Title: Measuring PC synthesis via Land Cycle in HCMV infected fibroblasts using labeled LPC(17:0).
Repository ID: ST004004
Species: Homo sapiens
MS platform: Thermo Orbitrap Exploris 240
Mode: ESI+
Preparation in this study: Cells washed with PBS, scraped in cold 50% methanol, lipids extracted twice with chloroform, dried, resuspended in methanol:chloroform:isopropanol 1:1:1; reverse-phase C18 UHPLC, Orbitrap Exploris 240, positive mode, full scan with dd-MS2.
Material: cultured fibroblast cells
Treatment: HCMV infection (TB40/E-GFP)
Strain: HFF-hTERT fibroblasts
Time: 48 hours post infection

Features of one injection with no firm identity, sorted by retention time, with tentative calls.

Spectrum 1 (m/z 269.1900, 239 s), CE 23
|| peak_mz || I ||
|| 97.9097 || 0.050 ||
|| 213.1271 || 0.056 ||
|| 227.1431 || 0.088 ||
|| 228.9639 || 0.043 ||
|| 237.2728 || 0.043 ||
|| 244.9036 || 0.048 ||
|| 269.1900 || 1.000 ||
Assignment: Tentative composition C19H25O+. May be an in-source fragment. The spectrum may be mixed.

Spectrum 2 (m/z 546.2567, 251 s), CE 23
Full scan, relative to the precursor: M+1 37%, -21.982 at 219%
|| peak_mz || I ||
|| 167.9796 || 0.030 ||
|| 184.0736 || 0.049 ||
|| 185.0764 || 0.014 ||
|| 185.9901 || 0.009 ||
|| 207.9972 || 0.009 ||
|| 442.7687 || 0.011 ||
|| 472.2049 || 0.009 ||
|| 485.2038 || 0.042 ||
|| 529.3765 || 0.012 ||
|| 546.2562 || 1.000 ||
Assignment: Formula candidates: C29H37N3NaO6+ (score 0.13, explains 54%).

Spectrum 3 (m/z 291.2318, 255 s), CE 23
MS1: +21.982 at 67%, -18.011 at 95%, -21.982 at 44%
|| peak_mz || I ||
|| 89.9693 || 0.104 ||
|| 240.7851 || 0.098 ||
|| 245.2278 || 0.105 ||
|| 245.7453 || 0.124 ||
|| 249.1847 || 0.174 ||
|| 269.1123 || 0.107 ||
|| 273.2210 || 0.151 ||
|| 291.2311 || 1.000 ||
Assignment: Tentative composition C19H31O2+.

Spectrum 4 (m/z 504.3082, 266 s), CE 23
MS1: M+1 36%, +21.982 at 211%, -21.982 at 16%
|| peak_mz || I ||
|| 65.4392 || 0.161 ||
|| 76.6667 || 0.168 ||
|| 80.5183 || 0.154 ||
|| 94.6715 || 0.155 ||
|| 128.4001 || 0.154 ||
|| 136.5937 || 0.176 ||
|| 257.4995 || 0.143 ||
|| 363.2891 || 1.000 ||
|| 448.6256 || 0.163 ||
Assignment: Tentative composition C25H47NO7P+. This scan alone may not settle the call. Much of the strong signal is not assigned to this ion.

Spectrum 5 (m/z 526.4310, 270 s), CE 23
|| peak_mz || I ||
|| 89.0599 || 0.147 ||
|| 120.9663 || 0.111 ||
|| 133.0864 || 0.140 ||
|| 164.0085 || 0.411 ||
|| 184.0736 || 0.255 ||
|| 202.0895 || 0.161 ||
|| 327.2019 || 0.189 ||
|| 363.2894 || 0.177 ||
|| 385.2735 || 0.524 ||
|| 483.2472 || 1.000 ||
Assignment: Ion C27H60NO8+, likely [M+NH4]+ of C27H56O8; structure open. Much of the strong signal is not assigned to this ion. The spectrum may be mixed.

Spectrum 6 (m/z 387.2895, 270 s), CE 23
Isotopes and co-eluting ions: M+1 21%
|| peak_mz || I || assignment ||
|| 87.0615 || 0.037 ||  ||
|| 91.9992 || 0.033 ||  ||
|| 95.0856 || 0.042 || C7H11+ ||
|| 107.0856 || 0.049 || C8H11+ ||
|| 109.1011 || 0.041 || C8H13+ ||
|| 119.0857 || 0.048 || C9H11+ ||
|| 121.1012 || 0.055 || C9H13+ ||
|| 133.1013 || 0.041 || C10H13+ ||
|| 228.9634 || 0.057 ||  ||
|| 387.2895 || 1.000 || C25H39O3+ precursor ||
Assignment: Tentative composition C25H39O3+. This scan alone may not settle the call. Confidence 0.84.
Chance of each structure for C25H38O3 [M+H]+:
- COC1(C2CCC3C4C(=O)C=C5CC(O)CCC5(C)C4CCC32C)CCCC1, p=14%
- CCC=CCC=CCC=CCCCCCCCC(=O)C1C(=O)CC(C)CC1=O, p=5%
- something else, p=81%

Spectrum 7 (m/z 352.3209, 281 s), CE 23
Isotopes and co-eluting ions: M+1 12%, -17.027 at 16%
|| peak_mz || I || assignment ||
|| 95.9695 || 0.110 ||  ||
|| 141.1277 || 0.102 || C9H17O+ ||
|| 178.0665 || 0.104 ||  ||
|| 228.9645 || 0.109 ||  ||
|| 254.1936 || 0.117 ||  ||
|| 335.2945 || 1.000 || C22H39O2+ loss of NH3 ||
|| 352.3214 || 0.360 || C22H42NO2+ precursor ||
Assignment: Tentative composition C22H42NO2+. Confidence 0.87.

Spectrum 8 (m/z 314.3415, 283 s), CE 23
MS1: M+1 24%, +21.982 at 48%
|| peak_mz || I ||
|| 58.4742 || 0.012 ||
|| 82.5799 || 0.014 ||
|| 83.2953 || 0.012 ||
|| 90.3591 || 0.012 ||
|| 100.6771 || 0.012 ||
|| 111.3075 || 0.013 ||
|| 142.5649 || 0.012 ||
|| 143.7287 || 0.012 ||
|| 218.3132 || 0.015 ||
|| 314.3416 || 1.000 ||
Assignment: The ion is C20H44NO+. This scan alone may not settle the call.

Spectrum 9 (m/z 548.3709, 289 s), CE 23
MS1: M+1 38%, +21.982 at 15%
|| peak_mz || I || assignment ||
|| 126.1579 || 0.026 ||  ||
|| 161.8728 || 0.029 ||  ||
|| 184.0733 || 1.000 || C5H15NO4P+ ||
|| 202.0895 || 0.055 ||  ||
|| 228.9678 || 0.048 ||  ||
|| 461.2618 || 0.054 ||  ||
|| 505.2356 || 0.031 ||  ||
|| 548.3679 || 0.169 || C28H55NO7P+ precursor ||
Assignment: Probably LPC 20:2, C28H54NO7P, as [M+H]+. Confidence 0.72.

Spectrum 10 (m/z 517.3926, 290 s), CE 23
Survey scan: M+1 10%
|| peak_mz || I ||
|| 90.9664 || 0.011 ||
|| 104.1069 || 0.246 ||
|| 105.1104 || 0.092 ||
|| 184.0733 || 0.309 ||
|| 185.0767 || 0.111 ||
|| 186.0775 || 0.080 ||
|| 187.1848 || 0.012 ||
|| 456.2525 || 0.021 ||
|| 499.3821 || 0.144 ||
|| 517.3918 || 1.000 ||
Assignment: Mass differences fit H2O to 499.3821.

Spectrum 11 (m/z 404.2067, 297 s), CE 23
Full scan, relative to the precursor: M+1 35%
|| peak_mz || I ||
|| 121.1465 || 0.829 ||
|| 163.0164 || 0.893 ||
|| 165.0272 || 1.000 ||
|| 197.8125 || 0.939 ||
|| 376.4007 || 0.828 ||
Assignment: Tentative composition C22H30NO6+.

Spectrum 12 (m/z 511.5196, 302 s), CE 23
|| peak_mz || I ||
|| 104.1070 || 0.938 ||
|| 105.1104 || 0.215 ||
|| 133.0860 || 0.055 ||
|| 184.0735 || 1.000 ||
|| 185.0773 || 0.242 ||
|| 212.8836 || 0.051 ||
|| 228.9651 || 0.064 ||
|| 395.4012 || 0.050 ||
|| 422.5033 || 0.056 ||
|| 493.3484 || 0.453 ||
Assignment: Not annotated. The spectrum may be mixed.

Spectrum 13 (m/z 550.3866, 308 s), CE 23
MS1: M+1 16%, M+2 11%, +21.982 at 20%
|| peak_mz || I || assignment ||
|| 79.8752 || 0.024 ||  ||
|| 100.9037 || 0.023 ||  ||
|| 184.0734 || 1.000 || C5H15NO4P+ ||
|| 210.7958 || 0.023 ||  ||
|| 306.7879 || 0.024 ||  ||
|| 365.2239 || 0.023 ||  ||
|| 405.8355 || 0.022 ||  ||
|| 490.6888 || 0.023 ||  ||
|| 532.3790 || 0.029 ||  ||
|| 550.3930 || 0.156 || C28H57NO7P+ precursor ||
Assignment: Probably LPC 20:1, C28H56NO7P, as [M+H]+. Confidence 0.74.

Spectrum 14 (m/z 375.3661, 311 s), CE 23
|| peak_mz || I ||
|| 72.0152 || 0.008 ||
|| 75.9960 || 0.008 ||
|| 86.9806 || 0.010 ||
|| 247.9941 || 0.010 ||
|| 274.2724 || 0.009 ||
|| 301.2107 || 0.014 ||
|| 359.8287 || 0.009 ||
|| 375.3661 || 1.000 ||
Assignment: Tentative composition C22H48NO3+. What was isolated is the M+1 isotope of that ion.

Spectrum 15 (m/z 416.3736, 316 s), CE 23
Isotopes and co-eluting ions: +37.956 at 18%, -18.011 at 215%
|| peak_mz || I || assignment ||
|| 77.0334 || 0.050 ||  ||
|| 77.9876 || 0.045 ||  ||
|| 87.0441 || 0.431 || C4H7O2+ ||
|| 111.9402 || 0.053 ||  ||
|| 158.9952 || 0.050 ||  ||
|| 266.8502 || 0.054 ||  ||
|| 322.8558 || 0.053 ||  ||
|| 416.3734 || 1.000 || C24H50NO4+ precursor ||
Assignment: Tentative composition C24H50NO4+. This scan alone may not settle the call. Confidence 0.73.

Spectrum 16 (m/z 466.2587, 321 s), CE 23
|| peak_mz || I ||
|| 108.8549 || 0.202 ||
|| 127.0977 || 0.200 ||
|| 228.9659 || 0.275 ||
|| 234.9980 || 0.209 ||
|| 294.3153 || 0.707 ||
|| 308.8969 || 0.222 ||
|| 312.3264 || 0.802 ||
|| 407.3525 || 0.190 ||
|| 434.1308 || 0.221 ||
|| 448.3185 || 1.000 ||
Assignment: Unassigned.

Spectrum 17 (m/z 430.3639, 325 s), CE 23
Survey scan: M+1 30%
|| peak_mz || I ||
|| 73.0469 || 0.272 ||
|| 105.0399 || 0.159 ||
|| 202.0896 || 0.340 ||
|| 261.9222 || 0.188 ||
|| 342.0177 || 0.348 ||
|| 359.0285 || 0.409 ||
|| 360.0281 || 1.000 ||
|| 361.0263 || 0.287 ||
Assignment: Tentative composition C26H49NNaO2+. This ion alone may not settle the call. Much of the strong signal is not assigned to this ion.

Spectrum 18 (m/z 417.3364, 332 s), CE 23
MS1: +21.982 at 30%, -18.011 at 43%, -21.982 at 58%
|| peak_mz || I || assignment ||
|| 135.0259 || 0.103 ||  ||
|| 146.1888 || 0.093 ||  ||
|| 148.0812 || 0.124 ||  ||
|| 153.9224 || 0.096 ||  ||
|| 228.9607 || 0.133 ||  ||
|| 228.9746 || 0.113 ||  ||
|| 273.2214 || 1.000 || C19H29O+ ||
|| 417.3362 || 0.853 || C27H45O3+ precursor ||
Assignment: Tentatively Tigogenin, CC1CCC2(OC1)OC1CC3C4CCC5CC(O)CCC5(C)C4CCC3(C)C1C2C (C27H44O3, [M+H]+). Class: Steroids and steroid derivatives. Confidence 0.52.
Chance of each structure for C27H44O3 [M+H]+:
- Tigogenin, CC1CCC2(OC1)OC1CC3C4CCC5CC(O)CCC5(C)C4CCC3(C)C1C2C, p=52%
- CC1=C(CCC(C)CO)OC2CC3C4CCC5CC(O)CCC5(C)C4CCC3(C)C12, p=5%
- CC1CCC2(OC1)OC1CC3C4CCC5CCCCC5(C)C4CC(O)C3(C)C1C2C, p=4%
- CC1COC(C2OC3CC4C5CCC6CC(O)CCC6(C)C5CCC4(C)C3C2C)C1, p=3%
- something else, p=36%

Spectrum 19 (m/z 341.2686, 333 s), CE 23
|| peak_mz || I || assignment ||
|| 57.0699 || 0.398 || C4H9+ ||
|| 71.0856 || 0.349 || C5H11+ ||
|| 81.0700 || 0.300 || C6H9+ ||
|| 85.1013 || 0.220 || C6H13+ ||
|| 95.0856 || 0.233 || C7H11+ ||
|| 109.1014 || 0.228 || C8H13+ ||
|| 127.1121 || 0.237 || C8H15O+ ||
|| 173.0961 || 0.464 || C12H13O+ ||
|| 285.2793 || 0.437 || C18H37O2+ loss of C2O2 ||
|| 341.2693 || 1.000 || C20H37O4+ precursor ||
Assignment: Tentative composition C20H37O4+. Confidence 0.81. The spectrum may be mixed.

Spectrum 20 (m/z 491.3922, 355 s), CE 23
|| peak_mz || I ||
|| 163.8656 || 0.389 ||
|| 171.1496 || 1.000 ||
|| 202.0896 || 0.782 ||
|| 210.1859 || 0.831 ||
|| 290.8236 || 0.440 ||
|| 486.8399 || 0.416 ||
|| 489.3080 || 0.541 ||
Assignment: Tentative composition C30H52NO4+. What was isolated is the M+1 isotope of that ion.

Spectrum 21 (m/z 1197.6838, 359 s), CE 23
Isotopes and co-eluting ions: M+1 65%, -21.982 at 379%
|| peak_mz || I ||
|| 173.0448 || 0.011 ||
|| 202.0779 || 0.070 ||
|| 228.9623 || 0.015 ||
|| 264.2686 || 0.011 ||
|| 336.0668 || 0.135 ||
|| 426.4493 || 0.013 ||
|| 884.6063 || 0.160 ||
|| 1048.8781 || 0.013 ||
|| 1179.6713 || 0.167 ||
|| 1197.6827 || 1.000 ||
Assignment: Mass differences fit H2O to 1179.6713.

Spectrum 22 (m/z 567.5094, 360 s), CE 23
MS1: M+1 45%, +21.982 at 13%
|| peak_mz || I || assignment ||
|| 70.9859 || 0.057 ||  ||
|| 143.1286 || 0.057 ||  ||
|| 226.1804 || 0.100 || C13H24NO2+ ||
|| 324.3262 || 1.000 || C21H42NO+ ||
|| 327.6834 || 0.064 ||  ||
|| 444.0977 || 0.058 ||  ||
|| 461.3082 || 0.058 ||  ||
|| 550.4841 || 0.109 || C34H64NO4+ loss of NH3 ||
Assignment: Tentative composition C34H67N2O4+. Confidence 0.77.

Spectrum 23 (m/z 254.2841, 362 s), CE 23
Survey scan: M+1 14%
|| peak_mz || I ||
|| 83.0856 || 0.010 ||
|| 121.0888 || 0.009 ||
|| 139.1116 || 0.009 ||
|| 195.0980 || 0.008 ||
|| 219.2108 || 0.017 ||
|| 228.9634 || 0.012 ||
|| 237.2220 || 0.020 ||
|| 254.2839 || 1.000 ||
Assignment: The ion is C17H36N+. This scan alone may not settle the call.

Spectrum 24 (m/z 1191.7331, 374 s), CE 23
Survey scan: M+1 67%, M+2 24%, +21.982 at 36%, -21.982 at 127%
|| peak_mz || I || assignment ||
|| 251.9104 || 0.047 ||  ||
|| 258.9933 || 0.049 || C5H7O12+ ||
|| 291.8382 || 0.041 ||  ||
|| 393.7289 || 0.040 ||  ||
|| 503.1690 || 0.053 ||  ||
|| 857.5325 || 0.056 || C42H78N2NaO14+ ||
|| 892.0425 || 0.049 ||  ||
|| 900.6369 || 0.249 || C47H91NNaO13+ ||
|| 901.6401 || 1.000 || C51H90NaO11+ ||
|| 1144.8396 || 0.045 ||  ||
Assignment: [M+Na]+ of C58H108N2O21; a weak lead is GM3 d18:0/17:0, CCCCCCCCCCCCCCCCC(=O)NC(COC1OC(CO)C(OC2OC(CO)C(O)C(OC3(C(=O)O)CC(O)C(NC(C)=O)C(C(O)C(O)CO)O3)C2O)C(O)C1O)C(O)CCCCCCCCCCCCCCC or something close to it. Class: Sphingolipids. This ion alone may not settle the call. Confidence 0.51.

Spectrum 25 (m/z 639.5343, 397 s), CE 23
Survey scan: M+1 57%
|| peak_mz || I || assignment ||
|| 81.0700 || 0.028 || C6H9+ ||
|| 83.0856 || 0.017 || C6H11+ ||
|| 95.0855 || 0.022 || C7H11+ ||
|| 97.1011 || 0.020 || C7H13+ ||
|| 109.1011 || 0.018 || C8H13+ ||
|| 119.0857 || 0.023 || C9H11+ ||
|| 131.0855 || 0.028 || C10H11+ ||
|| 253.2524 || 0.017 || C17H33O+ ||
|| 353.3051 || 0.051 || C22H41O3+ ||
|| 639.5338 || 1.000 || C42H71O4+ precursor ||
Assignment: Tentative composition C42H71O4+.

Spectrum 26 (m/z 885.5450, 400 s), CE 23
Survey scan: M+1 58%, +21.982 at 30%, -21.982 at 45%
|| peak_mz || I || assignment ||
|| 283.0187 || 1.000 || C6H13NaO9P+ ||
|| 603.5338 || 0.232 ||  ||
|| 625.5154 || 0.111 ||  ||
|| 885.5447 || 0.636 || C45H83NaO13P+ precursor ||
Assignment: Ion C45H83NaO13P+, likely [M+Na]+ of C45H83O13P; structure open. Class: Glycerophospholipids. Confidence 0.87.

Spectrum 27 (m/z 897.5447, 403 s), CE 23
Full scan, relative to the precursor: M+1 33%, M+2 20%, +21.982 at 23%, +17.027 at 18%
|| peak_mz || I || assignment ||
|| 283.0188 || 1.000 || C6H13NaO9P+ ||
|| 615.5342 || 0.236 || C40H71O4+ ||
|| 637.5157 || 0.278 ||  ||
|| 637.5771 || 0.021 ||  ||
|| 655.5266 || 0.034 ||  ||
|| 897.5451 || 0.701 || C46H83NaO13P+ precursor ||
Assignment: Ion C46H83NaO13P+, likely [M+Na]+ of C46H83O13P; structure open. Class: Glycerophospholipids. Confidence 0.88.

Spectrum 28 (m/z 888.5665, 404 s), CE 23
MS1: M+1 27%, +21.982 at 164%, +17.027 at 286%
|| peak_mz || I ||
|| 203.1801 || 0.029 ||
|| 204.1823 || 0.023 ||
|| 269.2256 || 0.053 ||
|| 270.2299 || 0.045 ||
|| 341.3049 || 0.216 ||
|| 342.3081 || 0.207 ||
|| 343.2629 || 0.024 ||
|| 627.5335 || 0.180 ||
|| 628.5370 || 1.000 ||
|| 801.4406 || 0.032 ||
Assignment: The ion is C47H84O13P+. What was isolated is the M+1 isotope of that ion.

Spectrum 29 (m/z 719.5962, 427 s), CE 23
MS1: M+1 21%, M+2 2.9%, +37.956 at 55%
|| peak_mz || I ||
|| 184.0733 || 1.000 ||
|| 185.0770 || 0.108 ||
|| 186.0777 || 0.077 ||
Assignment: [M+H]+ of SM 35:1;O2, C40H81N2O6P. What was isolated is the M+2 isotope of that ion. Confidence 0.92.

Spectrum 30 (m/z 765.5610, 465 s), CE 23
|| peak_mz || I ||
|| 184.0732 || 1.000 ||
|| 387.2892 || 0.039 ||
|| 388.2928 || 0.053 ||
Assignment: The ion is C44H79NO7P+. Class: Glycerophospholipids. What was isolated is the M+1 isotope of that ion. Confidence 0.97. The spectrum may be mixed.

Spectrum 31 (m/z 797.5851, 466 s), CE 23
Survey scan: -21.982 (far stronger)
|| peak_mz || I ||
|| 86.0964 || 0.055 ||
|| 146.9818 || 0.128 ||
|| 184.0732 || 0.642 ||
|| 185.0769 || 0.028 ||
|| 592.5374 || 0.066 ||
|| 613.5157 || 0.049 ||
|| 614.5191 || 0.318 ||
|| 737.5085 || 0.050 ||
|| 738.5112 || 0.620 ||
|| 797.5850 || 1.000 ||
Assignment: Tentative composition C45H83NO8P+.

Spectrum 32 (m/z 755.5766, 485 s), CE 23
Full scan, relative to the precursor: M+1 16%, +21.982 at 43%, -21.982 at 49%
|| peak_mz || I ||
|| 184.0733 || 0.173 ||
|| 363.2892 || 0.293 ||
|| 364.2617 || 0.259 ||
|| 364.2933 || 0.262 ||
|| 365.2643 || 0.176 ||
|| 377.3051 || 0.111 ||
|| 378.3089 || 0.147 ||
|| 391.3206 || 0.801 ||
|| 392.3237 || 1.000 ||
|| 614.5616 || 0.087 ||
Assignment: The ion is C43H81NO7P+. Class: Glycerophospholipids. What was isolated is the M+1 isotope of that ion. Confidence 0.98.

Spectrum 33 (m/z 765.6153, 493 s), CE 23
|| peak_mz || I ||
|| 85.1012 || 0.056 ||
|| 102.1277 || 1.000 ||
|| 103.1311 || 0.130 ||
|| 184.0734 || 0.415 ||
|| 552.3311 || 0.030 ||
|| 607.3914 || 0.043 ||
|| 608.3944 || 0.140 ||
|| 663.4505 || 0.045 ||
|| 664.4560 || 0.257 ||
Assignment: Unknown. The spectrum may be mixed.

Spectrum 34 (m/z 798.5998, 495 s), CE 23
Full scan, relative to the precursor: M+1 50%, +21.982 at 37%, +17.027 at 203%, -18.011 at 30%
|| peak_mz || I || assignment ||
|| 184.0732 || 1.000 || C5H15NO4P+ ||
|| 658.5840 || 0.274 ||  ||
Assignment: Tentative composition C45H85NO8P+. Class: Glycerophospholipids. Confidence 0.89.
